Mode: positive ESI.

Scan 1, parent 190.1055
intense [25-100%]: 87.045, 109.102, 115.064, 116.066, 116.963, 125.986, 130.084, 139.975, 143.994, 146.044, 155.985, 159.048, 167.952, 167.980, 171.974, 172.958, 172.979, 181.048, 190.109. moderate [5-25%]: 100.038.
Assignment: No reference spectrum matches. No confident formula. Mass differences fit C2H4O2 to 130.084. Retention time: 56 s.

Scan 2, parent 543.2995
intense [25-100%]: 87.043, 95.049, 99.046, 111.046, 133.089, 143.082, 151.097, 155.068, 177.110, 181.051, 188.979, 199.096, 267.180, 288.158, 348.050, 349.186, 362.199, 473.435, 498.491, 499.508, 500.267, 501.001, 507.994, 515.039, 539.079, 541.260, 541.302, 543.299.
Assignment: Best ion formula, uncertain: C24H47O13+. This scan alone may not settle the call. Some main peaks are unassigned, so the spectrum may be mixed. Retention time: 172 s.

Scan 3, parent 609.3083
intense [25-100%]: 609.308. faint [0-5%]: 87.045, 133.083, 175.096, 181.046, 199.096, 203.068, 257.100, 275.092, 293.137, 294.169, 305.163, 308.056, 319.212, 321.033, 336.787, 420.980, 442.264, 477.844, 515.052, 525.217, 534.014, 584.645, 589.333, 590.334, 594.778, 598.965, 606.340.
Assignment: Best ion formula, uncertain: C26H50NaO14+. This ion alone may not settle the call. Retention time: 177 s.

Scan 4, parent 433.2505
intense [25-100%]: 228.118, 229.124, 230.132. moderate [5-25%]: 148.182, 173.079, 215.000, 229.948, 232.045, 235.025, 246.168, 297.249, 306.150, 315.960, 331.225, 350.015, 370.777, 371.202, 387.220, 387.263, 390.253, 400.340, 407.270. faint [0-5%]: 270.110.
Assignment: Tentatively Dexpanthenol, CC(C)(CO)C(O)C(=O)NCCCO (C9H19NO4, [2M+Na]+). This ion alone may not settle the call. Retention time: 53 s.
Assigned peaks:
- 173.079: C6H14NaO4+
- 228.118: C9H19NNaO4+
- 246.168: C12H24NO4+
- 297.249: C15H34N2NaO2+
- 306.150: C11H25NNaO7+
- 331.225: C16H31N2O5+
- 371.202: C17H32NaO7+ loss of CH6N2O

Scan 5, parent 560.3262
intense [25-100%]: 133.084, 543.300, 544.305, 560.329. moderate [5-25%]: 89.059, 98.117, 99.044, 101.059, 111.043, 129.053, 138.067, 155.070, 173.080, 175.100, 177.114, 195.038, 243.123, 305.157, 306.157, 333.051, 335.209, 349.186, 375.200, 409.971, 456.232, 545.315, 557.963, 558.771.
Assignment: Ion C24H50NO13+, likely [M+NH4]+ of C24H46O13; structure open. This scan alone may not settle the call. Retention time: 166 s.
Assigned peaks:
- 89.059: C4H9O2+
- 99.044: C5H7O2+
- 101.059: C5H9O2+
- 111.043: C6H7O2+
- 129.053: C6H9O3+
- 155.070: C8H11O3+
- 173.080: C8H13O4+
- 243.123: C12H19O5+
- 305.157: C14H25O7+
- 543.300: C24H47O13+ loss of NH3
- 560.329: C24H50NO13+ precursor

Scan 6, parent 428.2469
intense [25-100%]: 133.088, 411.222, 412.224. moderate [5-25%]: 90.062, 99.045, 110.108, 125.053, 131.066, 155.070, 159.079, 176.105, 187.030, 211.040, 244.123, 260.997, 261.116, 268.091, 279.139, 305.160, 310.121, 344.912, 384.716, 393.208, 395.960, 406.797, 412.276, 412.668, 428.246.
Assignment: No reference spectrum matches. Formula candidates: C22H38NO5S+, score 0.28. Mass differences fit NH3 to 411.222, H2O + NH3 to 393.208. By mass alone: 99.045 C5H7O2+. Retention time: 149 s.

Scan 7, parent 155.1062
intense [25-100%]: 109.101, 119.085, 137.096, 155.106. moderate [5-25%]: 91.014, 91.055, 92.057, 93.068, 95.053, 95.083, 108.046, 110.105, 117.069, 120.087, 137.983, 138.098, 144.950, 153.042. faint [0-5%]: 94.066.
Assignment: Ion C9H15O2+, likely [M+H]+ of C9H14O2; structure open. This scan alone may not settle the call. Retention time: 179 s.
Assigned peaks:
- 91.055: C7H7+ loss of C2H8O2
- 109.101: C8H13+ loss of CH2O2
- 119.085: C9H11+ loss of 2 H2O
- 137.096: C9H13O+ loss of H2O
- 155.106: C9H15O2+ precursor
Chance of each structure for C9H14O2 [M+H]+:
- Octahydrocoumarin, trans-(-)-, O=C1CCC2CCCCC2O1, p=0.35
- 5-pent-4-enyloxolan-2-one, C=CCCCC1CCC(=O)O1, p=0.04
- 5-methyl-1-oxaspiro[3.5]nonan-2-one, CC1CCCCC12CC(=O)O2, p=0.04
- not listed, p=0.57

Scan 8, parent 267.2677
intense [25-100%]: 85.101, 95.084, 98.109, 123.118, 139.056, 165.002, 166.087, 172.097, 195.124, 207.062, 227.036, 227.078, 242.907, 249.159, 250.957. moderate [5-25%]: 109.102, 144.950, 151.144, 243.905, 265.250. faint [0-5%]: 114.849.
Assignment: Ion C18H35O+, likely [M+H]+ of C18H34O; structure open. Some main peaks are unassigned, so the spectrum may be mixed. Retention time: 75 s.

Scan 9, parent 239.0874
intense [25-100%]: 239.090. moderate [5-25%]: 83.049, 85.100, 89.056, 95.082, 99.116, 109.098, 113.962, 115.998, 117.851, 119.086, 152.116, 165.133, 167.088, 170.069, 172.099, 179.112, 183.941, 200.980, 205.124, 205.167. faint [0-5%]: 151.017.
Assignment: Best ion formula, uncertain: C10H16NaO5+. This ion alone may not settle the call. Retention time: 171 s.

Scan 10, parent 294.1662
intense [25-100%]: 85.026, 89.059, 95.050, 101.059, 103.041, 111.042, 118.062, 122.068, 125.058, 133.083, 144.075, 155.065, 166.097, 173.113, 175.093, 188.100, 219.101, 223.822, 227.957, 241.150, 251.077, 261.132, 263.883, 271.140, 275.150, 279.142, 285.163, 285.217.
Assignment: Best ion formula, uncertain: C14H25NNaO4+. This ion alone may not settle the call. Retention time: 175 s.

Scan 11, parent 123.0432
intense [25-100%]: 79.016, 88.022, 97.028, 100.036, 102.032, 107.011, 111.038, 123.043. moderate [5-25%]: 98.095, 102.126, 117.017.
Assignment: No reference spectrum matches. No confident formula. Retention time: 112 s.

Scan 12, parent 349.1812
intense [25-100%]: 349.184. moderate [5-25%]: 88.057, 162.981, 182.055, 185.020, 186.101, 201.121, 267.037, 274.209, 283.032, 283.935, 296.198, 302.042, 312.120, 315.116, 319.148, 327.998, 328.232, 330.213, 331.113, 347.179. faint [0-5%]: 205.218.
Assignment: Best ion formula, uncertain: C14H30NaO8+. This ion alone may not settle the call. Retention time: 146 s.

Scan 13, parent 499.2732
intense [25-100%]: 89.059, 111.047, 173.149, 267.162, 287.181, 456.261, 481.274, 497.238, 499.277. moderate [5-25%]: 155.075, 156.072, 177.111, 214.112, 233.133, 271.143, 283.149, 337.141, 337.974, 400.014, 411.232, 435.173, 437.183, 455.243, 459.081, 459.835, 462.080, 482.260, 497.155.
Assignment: Best ion formula, uncertain: C22H43O12+. This ion alone may not settle the call. Some main peaks are unassigned, so the spectrum may be mixed. Retention time: 166 s.

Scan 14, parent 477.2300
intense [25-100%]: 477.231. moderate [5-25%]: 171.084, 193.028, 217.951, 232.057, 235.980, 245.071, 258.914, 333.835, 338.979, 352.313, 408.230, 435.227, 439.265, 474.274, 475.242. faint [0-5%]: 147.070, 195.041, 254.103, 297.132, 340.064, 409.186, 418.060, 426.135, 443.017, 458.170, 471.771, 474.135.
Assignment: Best ion formula, uncertain: C20H38NaO11+. This ion alone may not settle the call. Retention time: 150 s.

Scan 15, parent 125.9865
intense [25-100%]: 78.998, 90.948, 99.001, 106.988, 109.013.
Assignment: Likely inorganic or metal-containing ion. This scan alone may not settle the call. Retention time: 111 s.

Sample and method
Organism or sample type: Homo sapiens
MS platform: maXis
Clinical group: healthy
Time: week 0
Method: C18 positive ESI, maXis Q-TOF
Material: skin swab, Arm
Treatment: personal products before study
Data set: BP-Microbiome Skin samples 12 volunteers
